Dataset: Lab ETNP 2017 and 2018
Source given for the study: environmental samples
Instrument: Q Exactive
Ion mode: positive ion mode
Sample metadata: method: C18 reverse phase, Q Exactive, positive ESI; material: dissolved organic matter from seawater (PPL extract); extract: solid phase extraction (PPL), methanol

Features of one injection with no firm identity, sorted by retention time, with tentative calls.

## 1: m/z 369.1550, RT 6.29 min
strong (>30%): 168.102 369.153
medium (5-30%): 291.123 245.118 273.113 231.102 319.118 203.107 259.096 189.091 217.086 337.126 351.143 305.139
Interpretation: Likely formula C18H24O8 ([M+H]+, ion C18H25O8+). Confidence 0.88.
Fragment ions: 369.153 C18H25O8+ precursor; 351.143 C18H23O7+ (H2O lost); 319.118 C17H19O6+ (CH6O2 lost); 305.139 C17H21O5+ (CH2O2 + H2O lost); 291.123 C16H19O5+ (C2H6O3 lost); 273.113 C16H17O4+ (C2H8O4 lost); 259.096 C15H15O4+; 245.118 C15H17O3+; 231.102 C14H15O3+; 217.086 C13H13O3+; 203.107 C13H15O2+; 189.091 C12H13O2+

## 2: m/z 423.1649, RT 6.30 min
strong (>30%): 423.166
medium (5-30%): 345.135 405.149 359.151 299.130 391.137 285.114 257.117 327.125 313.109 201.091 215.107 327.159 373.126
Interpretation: Ion formula C21H27O9+; adduct and structure open. A better scan would help confirm this.

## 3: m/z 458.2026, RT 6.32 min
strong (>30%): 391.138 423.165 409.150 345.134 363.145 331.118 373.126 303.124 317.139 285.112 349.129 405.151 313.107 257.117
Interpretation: Likely formula C21H28O10 ([M+NH4]+, ion C21H32NO10+). Confidence 0.95.
Fragment ions: 423.165 C21H27O9+ (H2O + NH3 lost); 409.150 C20H25O9+ (CH7NO lost); 363.145 C19H23O7+ (C2H9NO3 lost); 349.129 C18H21O7+; 345.134 C19H21O6+; 331.118 C18H19O6+; 317.139 C18H21O5+; 313.107 C18H17O5+

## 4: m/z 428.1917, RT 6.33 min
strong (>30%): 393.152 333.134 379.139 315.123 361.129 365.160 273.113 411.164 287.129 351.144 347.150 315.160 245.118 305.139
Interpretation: Likely formula C20H26O9 ([M+NH4]+, ion C20H30NO9+). Confidence 0.95.
Fragment ions: 411.164 C20H27O9+ (NH3 lost); 379.139 C19H23O8+ (CH7NO lost); 365.160 C19H25O7+ (CH5NO2 lost); 361.129 C19H21O7+ (CH9NO2 lost); 351.144 C18H23O7+ (C2H7NO2 lost); 347.150 C19H23O6+ (CH7NO3 lost); 333.134 C18H21O6+ (C2H9NO3 lost); 315.160 C19H23O4+; 315.123 C18H19O5+; 305.139 C17H21O5+; 287.129 C17H19O4+; 245.118 C15H17O3+

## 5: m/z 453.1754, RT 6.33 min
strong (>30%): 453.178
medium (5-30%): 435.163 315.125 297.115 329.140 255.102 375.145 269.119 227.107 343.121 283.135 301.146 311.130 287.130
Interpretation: Best ion formula, uncertain: C22H29O10+.

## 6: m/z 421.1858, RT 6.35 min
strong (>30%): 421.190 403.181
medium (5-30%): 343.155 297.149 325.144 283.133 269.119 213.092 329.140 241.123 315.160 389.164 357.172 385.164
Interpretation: Likely formula C22H28O8 ([M+H]+, ion C22H29O8+). Confidence 0.89.
Fragment ions: 421.190 C22H29O8+ precursor; 385.164 C22H25O6+ (2 H2O lost); 343.155 C20H23O5+ (C2H6O3 lost); 329.140 C19H21O5+ (C3H8O3 lost); 325.144 C20H21O4+ (C2H8O4 lost); 315.160 C19H23O4+; 297.149 C19H21O3+; 283.133 C18H19O3+; 269.119 C17H17O3+; 241.123 C16H17O2+; 213.092 C14H13O2+

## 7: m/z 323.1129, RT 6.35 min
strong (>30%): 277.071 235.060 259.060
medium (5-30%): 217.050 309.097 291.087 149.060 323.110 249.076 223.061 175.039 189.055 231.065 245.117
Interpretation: Likely formula C16H18O7 ([M+H]+, ion C16H19O7+). Confidence 0.88.
Fragment ions: 323.110 C16H19O7+ precursor; 309.097 C15H17O7+ (CH2 lost); 291.087 C15H15O6+ (CH4O lost); 277.071 C14H13O6+ (C2H6O lost); 259.060 C14H11O5+ (C2H8O2 lost); 249.076 C13H13O5+ (C3H6O2 lost); 245.117 C15H17O3+ (CH2O4 lost); 235.060 C12H11O5+ (C4H8O2 lost); 231.065 C13H11O4+ (C3H8O3 lost); 223.061 C11H11O5+; 217.050 C12H9O4+; 189.055 C11H9O3+; 175.039 C10H7O3+; 149.060 C9H9O2+

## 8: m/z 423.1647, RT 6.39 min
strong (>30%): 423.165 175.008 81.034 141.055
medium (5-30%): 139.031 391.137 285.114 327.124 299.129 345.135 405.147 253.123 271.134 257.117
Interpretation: Likely formula C21H26O9 ([M+H]+, ion C21H27O9+). Confidence 0.89.
Fragment ions: 423.165 C21H27O9+ precursor; 327.124 C19H19O5+ (C2H8O4 lost); 299.129 C18H19O4+; 257.117 C16H17O3+; 253.123 C17H17O2+; 175.008 C2H7O9+; 141.055 C7H9O3+; 81.034 C5H5O+

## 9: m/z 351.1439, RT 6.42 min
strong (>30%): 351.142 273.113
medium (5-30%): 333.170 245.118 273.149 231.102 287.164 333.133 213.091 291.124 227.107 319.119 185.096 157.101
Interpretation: Likely formula C18H22O7 ([M+H]+, ion C18H23O7+). Confidence 0.90.
Fragment ions: 351.142 C18H23O7+ precursor; 333.133 C18H21O6+ (H2O lost); 319.119 C17H19O6+ (CH4O lost); 273.149 C17H21O3+ (CH2O4 lost); 273.113 C16H17O4+ (C2H6O3 lost); 245.118 C15H17O3+; 231.102 C14H15O3+; 227.107 C15H15O2+; 213.091 C14H13O2+; 185.096 C13H13O+; 157.101 C12H13+

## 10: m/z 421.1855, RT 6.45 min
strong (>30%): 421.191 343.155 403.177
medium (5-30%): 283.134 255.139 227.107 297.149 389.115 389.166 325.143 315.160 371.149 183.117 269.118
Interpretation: Likely formula C22H28O8 ([M+H]+, ion C22H29O8+). Confidence 0.89.
Fragment ions: 421.191 C22H29O8+ precursor; 371.149 C21H23O6+ (CH6O2 lost); 343.155 C20H23O5+ (C2H6O3 lost); 325.143 C20H21O4+ (C2H8O4 lost); 315.160 C19H23O4+; 297.149 C19H21O3+; 283.134 C18H19O3+; 269.118 C17H17O3+; 255.139 C17H19O2+; 227.107 C15H15O2+; 183.117 C14H15+

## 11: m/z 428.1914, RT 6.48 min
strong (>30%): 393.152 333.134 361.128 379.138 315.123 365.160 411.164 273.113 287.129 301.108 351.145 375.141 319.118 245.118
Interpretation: Likely formula C20H26O9 ([M+NH4]+, ion C20H30NO9+). Confidence 0.95.
Fragment ions: 365.160 C19H25O7+ (CH5NO2 lost); 361.128 C19H21O7+ (CH9NO2 lost); 351.145 C18H23O7+ (C2H7NO2 lost); 333.134 C18H21O6+ (C2H9NO3 lost); 319.118 C17H19O6+; 315.123 C18H19O5+; 301.108 C17H17O5+; 287.129 C17H19O4+; 245.118 C15H17O3+

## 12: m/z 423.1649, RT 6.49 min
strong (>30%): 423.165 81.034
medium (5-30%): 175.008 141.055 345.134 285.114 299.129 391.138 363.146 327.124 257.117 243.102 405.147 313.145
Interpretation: Likely formula C21H26O9 ([M+H]+, ion C21H27O9+). Confidence 0.89.
Fragment ions: 423.165 C21H27O9+ precursor; 363.146 C19H23O7+ (C2H4O2 lost); 345.134 C19H21O6+ (C2H6O3 lost); 327.124 C19H19O5+ (C2H8O4 lost); 313.145 C19H21O4+; 299.129 C18H19O4+; 257.117 C16H17O3+; 243.102 C15H15O3+; 175.008 C2H7O9+; 141.055 C7H9O3+; 81.034 C5H5O+

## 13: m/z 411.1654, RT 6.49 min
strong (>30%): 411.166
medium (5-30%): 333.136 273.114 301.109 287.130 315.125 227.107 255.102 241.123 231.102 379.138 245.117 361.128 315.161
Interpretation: Likely formula C20H26O9 ([M+H]+, ion C20H27O9+). Confidence 0.92.
Fragment ions: 411.166 C20H27O9+ precursor; 379.138 C19H23O8+ (CH4O lost); 361.128 C19H21O7+ (CH6O2 lost); 245.117 C15H17O3+; 241.123 C16H17O2+; 231.102 C14H15O3+; 227.107 C15H15O2+

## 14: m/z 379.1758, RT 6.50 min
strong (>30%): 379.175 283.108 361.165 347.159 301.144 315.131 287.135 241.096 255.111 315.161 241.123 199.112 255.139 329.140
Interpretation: Likely formula C20H26O7 ([M+H]+, ion C20H27O7+). A better scan would help confirm this. Confidence 0.90.
Fragment ions: 379.175 C20H27O7+ precursor; 361.165 C20H25O6+ (H2O lost); 329.140 C19H21O5+ (CH6O2 lost); 315.161 C19H23O4+ (CH2O2 + H2O lost); 301.144 C18H21O4+ (C2H6O3 lost); 255.139 C17H19O2+; 241.123 C16H17O2+; 199.112 C14H15O+

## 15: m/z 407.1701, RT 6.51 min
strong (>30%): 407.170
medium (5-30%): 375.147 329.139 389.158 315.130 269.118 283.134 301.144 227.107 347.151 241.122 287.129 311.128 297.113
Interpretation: Likely formula C21H26O8 ([M+H]+, ion C21H27O8+). Confidence 0.80.
Candidates for C21H26O8 [M+H]+, with the chance of each: Ailantinol A, COC(=O)C(C)C1CC(=O)OC2CC3C(C)=CC(=O)C(O)C3(C)C3C(=O)OCC213 (0.29); COC(=O)CC1C(C)C(=O)OC2CC3C(C)=CC(=O)C(O)C3(C)C3C(=O)OCC213 (0.04); C=C(C)C(CC(=O)OC)C1=CC2C(=O)OC3CC(C)(O)C(C32)C12OC(=O)CC2O (0.04); none of these (0.63)
Fragment ions: 407.170 C21H27O8+ precursor; 347.151 C19H23O6+ (C2H4O2 lost); 329.139 C19H21O5+ (C2H6O3 lost); 311.128 C19H19O4+ (C2H8O4 lost); 301.144 C18H21O4+; 297.113 C18H17O4+; 287.129 C17H19O4+; 283.134 C18H19O3+; 269.118 C17H17O3+; 241.122 C16H17O2+; 227.107 C15H15O2+

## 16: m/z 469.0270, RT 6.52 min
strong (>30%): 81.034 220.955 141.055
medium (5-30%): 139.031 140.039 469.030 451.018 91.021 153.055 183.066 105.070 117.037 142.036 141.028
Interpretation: Neutral losses: H2O to 451.018. Low-mass fragments fit 153.055 C8H9O3+, 141.055 C7H9O3+, 105.070 C8H9+, 81.034 C5H5O+. Formula: undetermined. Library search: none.

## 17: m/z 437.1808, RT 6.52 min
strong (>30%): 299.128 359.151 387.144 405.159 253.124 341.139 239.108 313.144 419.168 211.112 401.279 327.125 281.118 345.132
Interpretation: Likely formula C22H28O9 ([M+H]+, ion C22H29O9+). Confidence 0.87.
Fragment ions: 387.144 C21H23O7+ (CH6O2 lost); 341.139 C20H21O5+ (C2H8O4 lost); 313.144 C19H21O4+; 299.128 C18H19O4+; 253.124 C17H17O2+; 239.108 C16H15O2+; 211.112 C15H15O+

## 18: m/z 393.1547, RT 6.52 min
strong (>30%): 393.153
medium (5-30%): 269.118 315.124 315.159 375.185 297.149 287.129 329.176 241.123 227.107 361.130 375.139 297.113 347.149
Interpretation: Likely formula C20H24O8 ([M+H]+, ion C20H25O8+). Confidence 0.86.
Fragment ions: 393.153 C20H25O8+ precursor; 361.130 C19H21O7+ (CH4O lost); 347.149 C19H23O6+ (CH2O2 lost); 315.159 C19H23O4+ (CH2O4 lost); 315.124 C18H19O5+ (C2H6O3 lost); 297.149 C19H21O3+ (CH4O5 lost); 297.113 C18H17O4+ (C2H8O4 lost); 287.129 C17H19O4+; 269.118 C17H17O3+; 241.123 C16H17O2+; 227.107 C15H15O2+

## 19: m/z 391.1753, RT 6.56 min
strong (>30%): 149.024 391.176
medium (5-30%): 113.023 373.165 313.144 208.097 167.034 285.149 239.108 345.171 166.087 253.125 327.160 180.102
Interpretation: Likely formula C21H26O7 ([M+H]+, ion C21H27O7+). Confidence 0.76.
Fragment ions: 391.176 C21H27O7+ precursor; 373.165 C21H25O6+ (H2O lost); 345.171 C20H25O5+ (CH2O2 lost); 327.160 C20H23O4+ (CH2O2 + H2O lost); 313.144 C19H21O4+ (C2H6O3 lost); 285.149 C18H21O3+; 239.108 C16H15O2+; 167.034 C8H7O4+; 149.024 C8H5O3+; 113.023 C5H5O3+

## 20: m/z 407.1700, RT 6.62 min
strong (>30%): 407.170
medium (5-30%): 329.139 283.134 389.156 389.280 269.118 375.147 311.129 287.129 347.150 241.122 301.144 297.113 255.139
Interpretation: Likely formula C21H26O8 ([M+H]+, ion C21H27O8+). Confidence 0.87.
Fragment ions: 407.170 C21H27O8+ precursor; 347.150 C19H23O6+ (C2H4O2 lost); 329.139 C19H21O5+ (C2H6O3 lost); 311.129 C19H19O4+ (C2H8O4 lost); 301.144 C18H21O4+; 297.113 C18H17O4+; 287.129 C17H19O4+; 283.134 C18H19O3+; 269.118 C17H17O3+; 255.139 C17H19O2+; 241.122 C16H17O2+

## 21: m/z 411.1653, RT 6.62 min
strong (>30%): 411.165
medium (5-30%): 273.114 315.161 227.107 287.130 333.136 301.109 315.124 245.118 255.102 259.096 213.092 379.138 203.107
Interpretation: Likely formula C20H26O9 ([M+H]+, ion C20H27O9+). Confidence 0.92.
Fragment ions: 411.165 C20H27O9+ precursor; 315.124 C18H19O5+ (C2H8O4 lost); 259.096 C15H15O4+; 245.118 C15H17O3+; 227.107 C15H15O2+; 213.092 C14H13O2+; 203.107 C13H15O2+

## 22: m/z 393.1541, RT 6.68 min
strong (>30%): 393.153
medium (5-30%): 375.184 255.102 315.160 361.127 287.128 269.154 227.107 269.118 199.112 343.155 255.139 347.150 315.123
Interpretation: Best ion formula, uncertain: C20H25O8+. Confidence 0.56.
Fragment ions: 393.153 C20H25O8+ precursor; 347.150 C19H23O6+ (CH2O2 lost); 315.160 C19H23O4+ (CH2O4 lost); 315.123 C18H19O5+ (C2H6O3 lost); 287.128 C17H19O4+; 269.154 C18H21O2+; 269.118 C17H17O3+; 255.139 C17H19O2+; 255.102 C16H15O3+; 227.107 C15H15O2+; 199.112 C14H15O+

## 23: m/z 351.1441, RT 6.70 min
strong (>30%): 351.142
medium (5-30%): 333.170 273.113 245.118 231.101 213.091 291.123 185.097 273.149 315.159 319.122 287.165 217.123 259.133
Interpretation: Likely formula C18H22O7 ([M+H]+, ion C18H23O7+). Confidence 0.88.
Fragment ions: 351.142 C18H23O7+ precursor; 291.123 C16H19O5+ (C2H4O2 lost); 273.149 C17H21O3+ (CH2O4 lost); 273.113 C16H17O4+ (C2H6O3 lost); 259.133 C16H19O3+ (C2H4O4 lost); 245.118 C15H17O3+; 231.101 C14H15O3+; 217.123 C14H17O2+; 213.091 C14H13O2+; 185.097 C13H13O+

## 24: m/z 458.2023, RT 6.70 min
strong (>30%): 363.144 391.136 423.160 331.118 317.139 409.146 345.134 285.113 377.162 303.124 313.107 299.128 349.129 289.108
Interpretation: Likely formula C21H28O10 ([M+NH4]+, ion C21H32NO10+). A better scan would help confirm this. Confidence 0.90.
Fragment ions: 363.144 C19H23O7+ (C2H9NO3 lost); 349.129 C18H21O7+; 345.134 C19H21O6+; 331.118 C18H19O6+; 317.139 C18H21O5+; 313.107 C18H17O5+; 299.128 C18H19O4+

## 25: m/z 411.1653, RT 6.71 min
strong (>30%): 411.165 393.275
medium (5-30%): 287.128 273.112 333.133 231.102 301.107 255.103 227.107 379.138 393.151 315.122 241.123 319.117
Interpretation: Likely formula C20H26O9 ([M+H]+, ion C20H27O9+). A better scan would help confirm this. Confidence 0.90.
Fragment ions: 411.165 C20H27O9+ precursor; 379.138 C19H23O8+ (CH4O lost); 333.133 C18H21O6+ (C2H6O3 lost); 319.117 C17H19O6+ (C3H8O3 lost); 315.122 C18H19O5+ (C2H8O4 lost); 301.107 C17H17O5+; 287.128 C17H19O4+; 273.112 C16H17O4+; 241.123 C16H17O2+; 231.102 C14H15O3+; 227.107 C15H15O2+

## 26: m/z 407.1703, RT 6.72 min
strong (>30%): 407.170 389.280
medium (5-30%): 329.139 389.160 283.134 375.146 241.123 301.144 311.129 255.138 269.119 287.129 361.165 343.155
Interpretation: Likely formula C21H26O8 ([M+H]+, ion C21H27O8+). Confidence 0.82.
Candidates for C21H26O8 [M+H]+, with the chance of each: Ailantinol A, COC(=O)C(C)C1CC(=O)OC2CC3C(C)=CC(=O)C(O)C3(C)C3C(=O)OCC213 (0.10); none of these (0.90)
Fragment ions: 407.170 C21H27O8+ precursor; 389.160 C21H25O7+ (H2O lost); 361.165 C20H25O6+ (CH2O2 lost); 343.155 C20H23O5+ (CH2O2 + H2O lost); 329.139 C19H21O5+ (C2H6O3 lost); 311.129 C19H19O4+ (C2H8O4 lost); 301.144 C18H21O4+; 287.129 C17H19O4+; 283.134 C18H19O3+; 255.138 C17H19O2+; 241.123 C16H17O2+

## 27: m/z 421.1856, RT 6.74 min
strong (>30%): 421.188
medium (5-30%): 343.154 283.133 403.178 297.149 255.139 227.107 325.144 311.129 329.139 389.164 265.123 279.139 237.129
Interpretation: Likely formula C22H28O8 ([M+H]+, ion C22H29O8+). Confidence 0.87.
Fragment ions: 421.188 C22H29O8+ precursor; 343.154 C20H23O5+ (C2H6O3 lost); 329.139 C19H21O5+ (C3H8O3 lost); 325.144 C20H21O4+ (C2H8O4 lost); 311.129 C19H19O4+; 297.149 C19H21O3+; 283.133 C18H19O3+; 279.139 C19H19O2+; 255.139 C17H19O2+; 237.129 C17H17O+; 227.107 C15H15O2+

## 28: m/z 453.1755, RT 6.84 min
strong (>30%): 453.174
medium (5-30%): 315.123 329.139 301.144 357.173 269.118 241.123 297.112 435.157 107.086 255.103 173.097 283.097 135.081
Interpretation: Best ion formula, uncertain: C22H29O10+. Confidence 0.81.
Fragment ions: 453.174 C22H29O10+ precursor; 329.139 C19H21O5+; 315.123 C18H19O5+; 301.144 C18H21O4+; 269.118 C17H17O3+; 255.103 C16H15O3+; 241.123 C16H17O2+; 173.097 C12H13O+; 135.081 C9H11O+; 107.086 C8H11+

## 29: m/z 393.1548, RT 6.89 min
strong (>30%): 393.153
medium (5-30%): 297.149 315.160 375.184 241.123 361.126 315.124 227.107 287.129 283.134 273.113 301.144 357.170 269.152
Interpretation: Likely formula C20H24O8 ([M+H]+, ion C20H25O8+). Confidence 0.86.
Fragment ions: 393.153 C20H25O8+ precursor; 315.160 C19H23O4+ (CH2O4 lost); 315.124 C18H19O5+ (C2H6O3 lost); 301.144 C18H21O4+ (C2H4O4 lost); 297.149 C19H21O3+ (CH4O5 lost); 287.129 C17H19O4+; 283.134 C18H19O3+; 273.113 C16H17O4+; 241.123 C16H17O2+; 227.107 C15H15O2+
